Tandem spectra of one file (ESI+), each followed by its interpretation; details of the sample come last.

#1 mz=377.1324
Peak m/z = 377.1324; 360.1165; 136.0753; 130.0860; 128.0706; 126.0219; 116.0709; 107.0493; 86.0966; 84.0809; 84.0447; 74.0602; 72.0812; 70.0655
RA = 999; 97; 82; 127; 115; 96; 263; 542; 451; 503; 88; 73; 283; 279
assignment = precursor; -; C8H10NO+; C6H12NO2+; C6H10NO2+; -; C5H10NO2+; C7H7O+; C5H12N+; C5H10N+; C4H6NO+; C3H8NO+; C4H10N+; C4H8N+
Call: Best ion formula, uncertain: C16H22N2NaO7+. This ion alone may not settle the call. Eluted at 0.9 min.

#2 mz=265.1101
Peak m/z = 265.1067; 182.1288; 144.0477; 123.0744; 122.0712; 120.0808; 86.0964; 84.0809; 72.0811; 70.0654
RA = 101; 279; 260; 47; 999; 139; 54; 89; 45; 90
assignment = -; -; C6H10NOS+; -; C6H8N3+; C8H10N+; C5H12N+; C5H10N+; C4H10N+; C4H8N+
Call: Best ion formula, uncertain: C12H17N4OS+. Eluted at 0.9 min.

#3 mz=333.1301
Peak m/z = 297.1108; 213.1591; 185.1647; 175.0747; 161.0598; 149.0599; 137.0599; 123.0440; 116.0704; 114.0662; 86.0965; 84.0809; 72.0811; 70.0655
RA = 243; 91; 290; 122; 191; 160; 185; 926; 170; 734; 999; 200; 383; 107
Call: By mass alone: 123.0440 C7H7O2+, 116.0704 C5H10NO2+, 114.0662 C4H8N3O+, 86.0965 C5H12N+, 84.0809 C5H10N+, 72.0811 C4H10N+, 70.0655 C4H8N+. Formula candidates: C14H17N6O4+ (85% of fragment height). Eluted at 0.9 min.

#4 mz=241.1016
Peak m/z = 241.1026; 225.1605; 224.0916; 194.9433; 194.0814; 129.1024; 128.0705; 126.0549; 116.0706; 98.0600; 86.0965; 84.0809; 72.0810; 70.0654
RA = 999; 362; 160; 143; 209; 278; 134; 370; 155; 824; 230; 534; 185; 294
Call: By mass alone: 129.1024 C6H13N2O+, 128.0705 C6H10NO2+, 126.0549 C6H8NO2+, 116.0706 C5H10NO2+, 98.0600 C5H8NO+, 86.0965 C5H12N+, 84.0809 C5H10N+, 72.0810 C4H10N+, 70.0654 C4H8N+. Eluted at 0.9 min.

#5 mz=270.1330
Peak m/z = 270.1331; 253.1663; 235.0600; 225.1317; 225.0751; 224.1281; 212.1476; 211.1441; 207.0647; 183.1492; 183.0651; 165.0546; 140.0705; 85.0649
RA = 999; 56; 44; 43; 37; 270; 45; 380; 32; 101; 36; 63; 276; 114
assignment = precursor; -; -; -; C11H13O5+ loss of C2H7N; C12H18NO3+ loss of CH2O2; -; -; C11H11O4+ loss of C2H9NO; -; C9H11O4+ loss of C4H9NO; C9H9O3+; C7H10NO2+; C5H9O+
Call: Best ion formula, uncertain: C13H20NO5+. This scan alone may not settle the call. Eluted at 0.9 min.

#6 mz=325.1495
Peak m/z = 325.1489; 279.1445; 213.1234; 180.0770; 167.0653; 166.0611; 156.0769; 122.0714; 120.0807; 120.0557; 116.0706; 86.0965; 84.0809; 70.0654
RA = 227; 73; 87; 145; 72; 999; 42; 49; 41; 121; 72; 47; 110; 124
assignment = precursor; C13H19N4O3+ loss of CH2O2; C10H17N2O3+; C8H10N3O2+; -; C7H8N3O2+; C6H10N3O2+; C6H8N3+; C8H10N+; C6H6N3+; C5H10NO2+; C5H12N+; C5H10N+; C4H8N+
Call: Best ion formula, uncertain: C14H21N4O5+. This ion alone may not settle the call. Eluted at 0.9 min.

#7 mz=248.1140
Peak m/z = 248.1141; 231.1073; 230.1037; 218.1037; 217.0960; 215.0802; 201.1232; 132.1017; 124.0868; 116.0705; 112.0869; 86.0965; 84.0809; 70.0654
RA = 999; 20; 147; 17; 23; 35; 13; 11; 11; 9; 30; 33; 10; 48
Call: Best ion formula, uncertain: C10H18NO6+. This scan alone may not settle the call. Eluted at 0.9 min.

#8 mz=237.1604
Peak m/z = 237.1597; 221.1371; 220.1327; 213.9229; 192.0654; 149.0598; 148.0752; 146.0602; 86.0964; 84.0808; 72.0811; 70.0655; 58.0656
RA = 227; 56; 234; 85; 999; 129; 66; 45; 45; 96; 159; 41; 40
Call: C13H21N2O2+; most likely C13H20N2O2 as [M+H]+. No structure assigned. Much of the strong signal is not assigned to this ion. Eluted at 0.9 min.

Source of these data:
Sample origin: Mus musculus
Acquired on: Q Exactive
Study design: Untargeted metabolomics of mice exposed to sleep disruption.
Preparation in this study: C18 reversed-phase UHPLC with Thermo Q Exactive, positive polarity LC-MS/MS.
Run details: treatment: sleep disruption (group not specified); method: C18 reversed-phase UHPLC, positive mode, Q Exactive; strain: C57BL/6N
Data set: ONR MouseStudy
Keywords: Sleep disruption
